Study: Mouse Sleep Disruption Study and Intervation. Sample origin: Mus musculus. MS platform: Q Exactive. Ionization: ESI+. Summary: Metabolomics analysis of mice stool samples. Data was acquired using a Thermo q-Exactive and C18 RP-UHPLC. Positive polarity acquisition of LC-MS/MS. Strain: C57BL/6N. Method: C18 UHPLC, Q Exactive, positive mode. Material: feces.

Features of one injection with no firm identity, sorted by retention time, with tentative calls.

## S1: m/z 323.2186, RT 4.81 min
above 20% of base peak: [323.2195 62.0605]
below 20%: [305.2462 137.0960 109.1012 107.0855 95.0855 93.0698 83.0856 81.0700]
Best ion formula, uncertain: C19H31O4+. This spectrum alone may not be enough to confirm it.
Assigned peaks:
- 81.0700 C6H9+
- 83.0856 C6H11+
- 93.0698 C7H9+
- 95.0855 C7H11+
- 107.0855 C8H11+
- 109.1012 C8H13+
- 137.0960 C9H13O+ (loss of C10H18O3)
- 323.2195 C19H31O4+ precursor

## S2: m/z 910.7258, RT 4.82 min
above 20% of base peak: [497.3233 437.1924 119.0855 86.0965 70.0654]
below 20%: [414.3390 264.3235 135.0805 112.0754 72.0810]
Low-mass fragments fit 119.0855 C9H11+, 86.0965 C5H12N+, 72.0810 C4H10N+, 70.0654 C4H8N+.

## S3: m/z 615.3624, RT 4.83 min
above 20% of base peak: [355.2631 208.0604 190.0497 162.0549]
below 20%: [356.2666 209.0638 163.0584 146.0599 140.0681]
Best ion formula, uncertain: C34H51N2O8+. Class: Steroids and steroid derivatives.
Assigned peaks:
- 146.0599 C9H8NO+
- 162.0549 C9H8NO2+
- 190.0497 C10H8NO3+
- 208.0604 C10H10NO4+
- 355.2631 C24H35O2+
